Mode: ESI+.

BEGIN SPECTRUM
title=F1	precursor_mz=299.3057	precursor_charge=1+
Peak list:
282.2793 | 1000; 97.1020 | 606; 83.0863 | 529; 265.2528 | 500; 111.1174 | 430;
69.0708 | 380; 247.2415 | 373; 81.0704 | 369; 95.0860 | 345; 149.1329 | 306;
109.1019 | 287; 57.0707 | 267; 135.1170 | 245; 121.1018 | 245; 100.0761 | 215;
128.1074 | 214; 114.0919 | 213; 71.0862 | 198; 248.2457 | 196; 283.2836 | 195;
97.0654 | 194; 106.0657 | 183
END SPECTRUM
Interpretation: Likely formula C18H38N2O ([M+H]+, ion C18H39N2O+). Class: Fatty Acyls. Estimated probability 0.89. Elutes at 1075 s. Energy setting: 30.
Annotated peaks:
m/z 57.0707 C4H9+
m/z 69.0708 C5H9+
m/z 71.0862 C5H11+
m/z 81.0704 C6H9+
m/z 83.0863 C6H11+
m/z 95.0860 C7H11+
m/z 97.0654 C6H9O+
m/z 97.1020 C7H13+
m/z 100.0761 C5H10NO+
m/z 109.1019 C8H13+
m/z 111.1174 C8H15+
m/z 114.0919 C6H12NO+
m/z 121.1018 C9H13+
m/z 128.1074 C7H14NO+
m/z 135.1170 C10H15+
m/z 149.1329 C11H17+
m/z 282.2793 C18H36NO+ loss of NH3

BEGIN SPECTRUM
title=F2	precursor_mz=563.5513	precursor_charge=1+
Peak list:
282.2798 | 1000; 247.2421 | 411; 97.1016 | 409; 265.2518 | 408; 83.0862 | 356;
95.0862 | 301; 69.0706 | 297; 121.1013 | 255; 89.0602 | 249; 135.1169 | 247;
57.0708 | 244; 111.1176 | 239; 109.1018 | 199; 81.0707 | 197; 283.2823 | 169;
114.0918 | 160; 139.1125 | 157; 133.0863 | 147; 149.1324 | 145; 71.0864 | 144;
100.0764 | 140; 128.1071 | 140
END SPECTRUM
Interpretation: Ion formula C36H71N2O2+; adduct and structure open. A better scan would help confirm this. Estimated probability 0.98. Elutes at 1077 s. Energy setting: 30.
Annotated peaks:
m/z 57.0708 C4H9+
m/z 69.0706 C5H9+
m/z 71.0864 C5H11+
m/z 81.0707 C6H9+
m/z 83.0862 C6H11+
m/z 95.0862 C7H11+
m/z 97.1016 C7H13+
m/z 100.0764 C5H10NO+
m/z 109.1018 C8H13+
m/z 111.1176 C8H15+
m/z 114.0918 C6H12NO+
m/z 121.1013 C9H13+
m/z 128.1071 C7H14NO+
m/z 135.1169 C10H15+
m/z 139.1125 C9H15O+
m/z 149.1324 C11H17+
m/z 247.2421 C18H31+
m/z 282.2798 C18H36NO+

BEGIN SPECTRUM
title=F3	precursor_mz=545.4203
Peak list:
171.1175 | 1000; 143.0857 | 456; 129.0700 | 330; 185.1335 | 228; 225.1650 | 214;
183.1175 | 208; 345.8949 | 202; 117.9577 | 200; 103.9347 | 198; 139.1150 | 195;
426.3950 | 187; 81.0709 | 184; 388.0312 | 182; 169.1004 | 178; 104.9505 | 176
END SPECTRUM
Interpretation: Tentative composition C34H57O5+. Estimated probability 0.56. Elutes at 1087 s. Energy setting: 30.
Annotated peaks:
m/z 81.0709 C6H9+
m/z 129.0700 C10H9+
m/z 143.0857 C11H11+
m/z 171.1175 C13H15+
m/z 183.1175 C14H15+
m/z 185.1335 C14H17+
m/z 225.1650 C17H21+

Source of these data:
Species named by the depositors: Reticulitermes speratus
MS platform: Q Exactive
Sample: isolate: SMC_MT552; tissue: Soldier midgut content; organism: Reticulitermes speratus
